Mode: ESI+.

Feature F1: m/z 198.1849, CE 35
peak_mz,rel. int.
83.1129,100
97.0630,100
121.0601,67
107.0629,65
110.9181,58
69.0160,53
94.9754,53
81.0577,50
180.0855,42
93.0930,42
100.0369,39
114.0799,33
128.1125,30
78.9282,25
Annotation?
Ion formula probably C12H24NO+. Some main peaks are unassigned, so the spectrum may be mixed. RT = 59.4 min

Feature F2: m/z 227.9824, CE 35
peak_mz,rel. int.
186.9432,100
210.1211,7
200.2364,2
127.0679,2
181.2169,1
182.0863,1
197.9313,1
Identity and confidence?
Formula candidates: C6H8Cl2NO4+ (53% of fragment height). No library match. RT = 59.5 min

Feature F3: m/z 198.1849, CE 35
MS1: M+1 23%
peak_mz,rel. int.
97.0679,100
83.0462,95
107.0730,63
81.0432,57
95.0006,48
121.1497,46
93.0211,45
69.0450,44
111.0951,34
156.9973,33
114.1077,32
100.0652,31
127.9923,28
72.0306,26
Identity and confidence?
Ion formula probably C12H24NO+. Some main peaks are unassigned, so the spectrum may be mixed. RT = 59.8 min

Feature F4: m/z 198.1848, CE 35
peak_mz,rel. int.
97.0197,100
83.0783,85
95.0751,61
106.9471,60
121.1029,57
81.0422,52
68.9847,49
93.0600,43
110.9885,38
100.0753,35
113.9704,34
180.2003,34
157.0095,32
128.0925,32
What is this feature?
Ion formula probably C12H24NO+. Some main peaks are unassigned, so the spectrum may be mixed. RT = 59.9 min

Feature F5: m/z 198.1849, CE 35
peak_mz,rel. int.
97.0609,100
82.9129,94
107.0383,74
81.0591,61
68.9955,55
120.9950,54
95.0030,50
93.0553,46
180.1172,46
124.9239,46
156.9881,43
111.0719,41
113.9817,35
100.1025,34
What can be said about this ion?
Ion formula probably C12H24NO+. Some main peaks are unassigned, so the spectrum may be mixed. RT = 60.2 min

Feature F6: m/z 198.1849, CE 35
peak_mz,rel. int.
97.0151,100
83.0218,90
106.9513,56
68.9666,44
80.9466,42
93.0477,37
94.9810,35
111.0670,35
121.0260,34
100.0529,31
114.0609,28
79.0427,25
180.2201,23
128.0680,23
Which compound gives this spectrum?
Ion formula probably C12H24NO+. Some main peaks are unassigned, so the spectrum may be mixed. RT = 60.3 min

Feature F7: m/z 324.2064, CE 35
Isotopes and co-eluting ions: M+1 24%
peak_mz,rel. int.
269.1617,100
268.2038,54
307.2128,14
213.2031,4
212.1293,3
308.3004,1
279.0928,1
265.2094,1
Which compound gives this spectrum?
Ion formula probably C20H26N3O+. Some main peaks are unassigned, so the spectrum may be mixed. RT = 60.3 min

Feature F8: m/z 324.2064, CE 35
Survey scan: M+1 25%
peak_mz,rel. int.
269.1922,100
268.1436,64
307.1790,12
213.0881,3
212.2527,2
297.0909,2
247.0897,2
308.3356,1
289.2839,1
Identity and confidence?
Neutral losses: NH3 to 307.1790, C4H8 to 268.1436. No formula scored well. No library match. RT = 60.3 min

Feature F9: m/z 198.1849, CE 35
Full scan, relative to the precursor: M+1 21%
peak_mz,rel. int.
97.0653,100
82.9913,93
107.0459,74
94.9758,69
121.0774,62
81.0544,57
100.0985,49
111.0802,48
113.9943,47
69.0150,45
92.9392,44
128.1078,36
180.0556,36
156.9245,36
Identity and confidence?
Ion formula probably C12H24NO+. Some main peaks are unassigned, so the spectrum may be mixed. RT = 60.7 min

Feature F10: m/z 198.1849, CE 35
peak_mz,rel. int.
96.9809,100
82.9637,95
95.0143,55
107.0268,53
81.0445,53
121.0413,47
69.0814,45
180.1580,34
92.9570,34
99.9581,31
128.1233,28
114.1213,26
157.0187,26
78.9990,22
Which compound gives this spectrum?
Ion formula probably C12H24NO+. A better scan would help confirm this. Some main peaks are unassigned, so the spectrum may be mixed. RT = 60.7 min

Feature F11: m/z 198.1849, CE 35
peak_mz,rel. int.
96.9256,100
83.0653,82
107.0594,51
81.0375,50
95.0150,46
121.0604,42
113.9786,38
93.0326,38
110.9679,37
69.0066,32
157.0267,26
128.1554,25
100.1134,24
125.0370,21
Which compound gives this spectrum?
Ion formula probably C12H24NO+. The call may need more than this one scan. Some main peaks are unassigned, so the spectrum may be mixed. RT = 61.1 min

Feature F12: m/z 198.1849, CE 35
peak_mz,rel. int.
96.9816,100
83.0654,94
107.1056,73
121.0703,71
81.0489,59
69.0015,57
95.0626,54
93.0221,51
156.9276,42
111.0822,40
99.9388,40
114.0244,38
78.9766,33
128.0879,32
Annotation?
Ion formula probably C12H24NO+. Some main peaks are unassigned, so the spectrum may be mixed. RT = 61.6 min

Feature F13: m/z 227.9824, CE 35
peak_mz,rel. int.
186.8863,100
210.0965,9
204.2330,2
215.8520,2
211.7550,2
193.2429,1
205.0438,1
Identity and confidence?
Likely inorganic or metal-containing ion. RT = 61.7 min

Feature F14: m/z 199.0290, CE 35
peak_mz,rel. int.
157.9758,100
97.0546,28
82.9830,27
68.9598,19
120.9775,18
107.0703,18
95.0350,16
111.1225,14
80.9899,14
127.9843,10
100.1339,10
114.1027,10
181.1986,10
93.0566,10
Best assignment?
By mass alone: 107.0703 C4H11O3+, 95.0350 C3H3N4+. No formula scored well. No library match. The spectrum may be mixed. RT = 61.8 min

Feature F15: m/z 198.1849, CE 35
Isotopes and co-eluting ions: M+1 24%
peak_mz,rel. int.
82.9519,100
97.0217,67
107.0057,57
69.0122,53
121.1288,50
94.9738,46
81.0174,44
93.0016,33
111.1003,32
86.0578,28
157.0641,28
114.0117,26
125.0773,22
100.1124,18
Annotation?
Ion formula probably C12H24NO+. Some main peaks are unassigned, so the spectrum may be mixed. RT = 62.0 min

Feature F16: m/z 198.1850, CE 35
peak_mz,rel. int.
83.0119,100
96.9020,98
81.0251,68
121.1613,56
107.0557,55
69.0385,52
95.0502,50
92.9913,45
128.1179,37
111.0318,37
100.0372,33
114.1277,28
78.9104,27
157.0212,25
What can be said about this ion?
By mass alone: 128.1179 C6H14N3+, 114.1277 C7H16N+. No formula scored well. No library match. The spectrum may be mixed. RT = 62.0 min

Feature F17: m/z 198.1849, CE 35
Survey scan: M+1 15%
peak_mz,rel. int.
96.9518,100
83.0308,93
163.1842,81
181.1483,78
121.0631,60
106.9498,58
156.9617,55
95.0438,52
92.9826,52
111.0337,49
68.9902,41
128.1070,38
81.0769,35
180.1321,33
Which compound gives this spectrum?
By mass alone: 128.1070 C7H14NO+. No formula scored well. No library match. RT = 62.4 min

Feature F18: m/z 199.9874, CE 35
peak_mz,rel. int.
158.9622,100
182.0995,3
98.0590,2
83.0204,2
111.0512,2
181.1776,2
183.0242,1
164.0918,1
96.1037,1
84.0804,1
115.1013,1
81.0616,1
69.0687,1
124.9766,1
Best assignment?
Likely inorganic or metal-containing ion. RT = 62.6 min

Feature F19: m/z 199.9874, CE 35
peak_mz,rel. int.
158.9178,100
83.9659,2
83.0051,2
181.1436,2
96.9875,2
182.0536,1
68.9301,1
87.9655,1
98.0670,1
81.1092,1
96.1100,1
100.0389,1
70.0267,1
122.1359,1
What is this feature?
Likely inorganic or metal-containing ion. A better scan would help confirm this. RT = 62.7 min

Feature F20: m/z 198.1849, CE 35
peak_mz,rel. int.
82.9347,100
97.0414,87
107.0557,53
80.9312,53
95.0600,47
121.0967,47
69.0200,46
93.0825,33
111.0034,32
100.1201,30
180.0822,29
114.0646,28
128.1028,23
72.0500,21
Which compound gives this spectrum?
No formula scored well. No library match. The spectrum may be mixed. RT = 62.8 min

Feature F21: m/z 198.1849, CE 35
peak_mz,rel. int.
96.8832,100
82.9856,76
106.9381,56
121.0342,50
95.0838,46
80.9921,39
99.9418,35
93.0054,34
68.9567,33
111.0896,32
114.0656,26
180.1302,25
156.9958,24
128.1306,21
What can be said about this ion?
Ion formula probably C12H24NO+. Some main peaks are unassigned, so the spectrum may be mixed. The spectrum may be mixed. RT = 63.3 min

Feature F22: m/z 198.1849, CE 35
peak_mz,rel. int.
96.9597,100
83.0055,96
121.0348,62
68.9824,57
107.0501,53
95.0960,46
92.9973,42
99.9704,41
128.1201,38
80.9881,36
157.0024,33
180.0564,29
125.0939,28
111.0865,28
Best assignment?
Ion formula probably C12H24NO+. Some main peaks are unassigned, so the spectrum may be mixed. RT = 63.3 min

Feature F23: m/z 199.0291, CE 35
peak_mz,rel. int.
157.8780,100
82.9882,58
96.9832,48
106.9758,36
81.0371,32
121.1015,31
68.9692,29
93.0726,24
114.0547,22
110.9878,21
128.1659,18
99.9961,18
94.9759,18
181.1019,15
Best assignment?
No formula scored well. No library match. The spectrum may be mixed. RT = 63.6 min

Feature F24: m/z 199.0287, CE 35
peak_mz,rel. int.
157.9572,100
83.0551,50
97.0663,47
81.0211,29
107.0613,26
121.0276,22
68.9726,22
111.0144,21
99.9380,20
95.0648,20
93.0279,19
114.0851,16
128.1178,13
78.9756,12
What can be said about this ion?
No formula scored well. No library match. The spectrum may be mixed. RT = 63.7 min

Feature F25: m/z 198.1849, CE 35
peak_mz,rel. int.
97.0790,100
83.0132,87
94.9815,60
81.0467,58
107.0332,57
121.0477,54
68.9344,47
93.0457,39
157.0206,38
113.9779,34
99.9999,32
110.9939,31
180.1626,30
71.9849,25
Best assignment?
Ion formula probably C12H24NO+. Some main peaks are unassigned, so the spectrum may be mixed. RT = 63.8 min

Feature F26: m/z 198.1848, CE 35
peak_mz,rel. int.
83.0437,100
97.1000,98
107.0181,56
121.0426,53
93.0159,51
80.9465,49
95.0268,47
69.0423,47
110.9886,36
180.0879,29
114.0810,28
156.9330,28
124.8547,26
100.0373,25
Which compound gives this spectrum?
Ion formula probably C12H24NO+. Some main peaks are unassigned, so the spectrum may be mixed. RT = 63.8 min

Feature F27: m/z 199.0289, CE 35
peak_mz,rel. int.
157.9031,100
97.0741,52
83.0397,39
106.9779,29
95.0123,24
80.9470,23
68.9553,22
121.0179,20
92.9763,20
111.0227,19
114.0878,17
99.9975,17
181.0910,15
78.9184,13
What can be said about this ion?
No formula scored well. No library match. The spectrum may be mixed. RT = 64.1 min

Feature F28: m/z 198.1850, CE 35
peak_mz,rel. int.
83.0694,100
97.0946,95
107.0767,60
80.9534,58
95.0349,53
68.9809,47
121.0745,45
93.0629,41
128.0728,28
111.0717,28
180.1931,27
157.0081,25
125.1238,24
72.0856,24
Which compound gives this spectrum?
Ion formula probably C12H24NO+. Some main peaks are unassigned, so the spectrum may be mixed. The spectrum may be mixed. RT = 64.2 min

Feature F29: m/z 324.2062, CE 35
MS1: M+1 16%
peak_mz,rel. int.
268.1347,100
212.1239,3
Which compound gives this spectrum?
Ion formula probably C20H26N3O+. A better scan would help confirm this. Some main peaks are unassigned, so the spectrum may be mixed. RT = 64.6 min

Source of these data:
Acquired on: LTQ-FT (Thermo Fisher Scientific)
Sample: blank injection
Project: LC-MS analysis of parsley
